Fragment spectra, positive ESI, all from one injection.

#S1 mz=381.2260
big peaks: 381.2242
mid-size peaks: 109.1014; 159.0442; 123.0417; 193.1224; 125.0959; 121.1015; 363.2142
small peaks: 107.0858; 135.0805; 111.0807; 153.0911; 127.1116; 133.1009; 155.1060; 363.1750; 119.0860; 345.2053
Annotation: Fragments with one fitting formula: 135.0805 C9H11O+, 133.1009 C10H13+, 127.1116 C8H15O+, 125.0959 C8H13O+, 121.1015 C9H13+, 119.0860 C9H11+, 111.0807 C7H11O+, 109.1014 C8H13+, 107.0858 C8H11+. RT = 3.7 min

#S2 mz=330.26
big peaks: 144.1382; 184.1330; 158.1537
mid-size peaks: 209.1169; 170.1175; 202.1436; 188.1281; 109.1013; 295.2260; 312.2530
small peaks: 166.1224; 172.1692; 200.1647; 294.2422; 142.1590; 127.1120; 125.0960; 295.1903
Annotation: Fragments with one fitting formula: 109.1013 C8H13+. RT = 3.5 min

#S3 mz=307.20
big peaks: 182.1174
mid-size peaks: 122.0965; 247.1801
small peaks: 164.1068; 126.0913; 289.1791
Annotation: Fragments with one fitting formula: 164.1068 C10H14NO+, 126.0913 C7H12NO+, 122.0965 C8H12N+. RT = 3.5 min

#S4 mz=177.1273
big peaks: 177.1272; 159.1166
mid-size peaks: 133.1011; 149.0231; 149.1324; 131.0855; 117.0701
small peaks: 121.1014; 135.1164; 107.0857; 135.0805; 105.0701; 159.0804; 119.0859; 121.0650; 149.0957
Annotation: Fragments with one fitting formula: 159.1166 C12H15+, 149.1324 C11H17+, 135.1164 C10H15+, 135.0805 C9H11O+, 133.1011 C10H13+, 131.0855 C10H11+, 121.1014 C9H13+, 121.0650 C8H9O+, 119.0859 C9H11+, 117.0701 C9H9+, 107.0857 C8H11+, 105.0701 C8H9+. RT = 3.7 min

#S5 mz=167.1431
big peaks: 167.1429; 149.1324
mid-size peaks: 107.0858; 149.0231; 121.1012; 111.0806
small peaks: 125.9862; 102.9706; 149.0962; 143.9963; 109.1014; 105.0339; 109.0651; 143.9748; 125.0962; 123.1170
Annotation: Fragments with one fitting formula: 149.1324 C11H17+, 121.1012 C9H13+, 111.0806 C7H11O+, 109.1014 C8H13+, 109.0651 C7H9O+, 107.0858 C8H11+. RT = 3.7 min

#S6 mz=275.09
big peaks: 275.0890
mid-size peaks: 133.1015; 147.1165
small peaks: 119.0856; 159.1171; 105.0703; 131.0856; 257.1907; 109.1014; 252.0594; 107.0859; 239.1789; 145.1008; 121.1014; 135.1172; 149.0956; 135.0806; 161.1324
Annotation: Fragments with one fitting formula: 147.1165 C11H15+, 145.1008 C11H13+, 135.1172 C10H15+, 135.0806 C9H11O+, 133.1015 C10H13+, 131.0856 C10H11+, 121.1014 C9H13+, 119.0856 C9H11+, 109.1014 C8H13+, 107.0859 C8H11+, 105.0703 C8H9+. RT = 3.7 min

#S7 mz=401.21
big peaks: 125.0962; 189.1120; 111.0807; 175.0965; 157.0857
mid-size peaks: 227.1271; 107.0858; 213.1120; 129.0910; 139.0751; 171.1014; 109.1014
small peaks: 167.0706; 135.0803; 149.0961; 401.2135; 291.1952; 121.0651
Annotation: Fragments with one fitting formula: 171.1014 C9H15O3+, 167.0706 C9H11O3+, 157.0857 C8H13O3+, 129.0910 C7H13O2+, 125.0962 C8H13O+, 111.0807 C7H11O+, 109.1014 C8H13+, 107.0858 C8H11+. RT = 3.6 min

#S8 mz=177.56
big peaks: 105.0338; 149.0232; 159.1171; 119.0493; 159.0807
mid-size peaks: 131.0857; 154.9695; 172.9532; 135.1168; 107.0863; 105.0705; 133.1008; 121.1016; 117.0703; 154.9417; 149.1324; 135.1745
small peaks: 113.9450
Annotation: Unassigned. RT = 3.6 min

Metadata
Organisms in the study include: Homo sapiens, Felis catus
Mass spectrometer: qExactive
Run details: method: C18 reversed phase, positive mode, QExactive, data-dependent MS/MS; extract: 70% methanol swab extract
Study: Fermentation Festival Samples GNPS
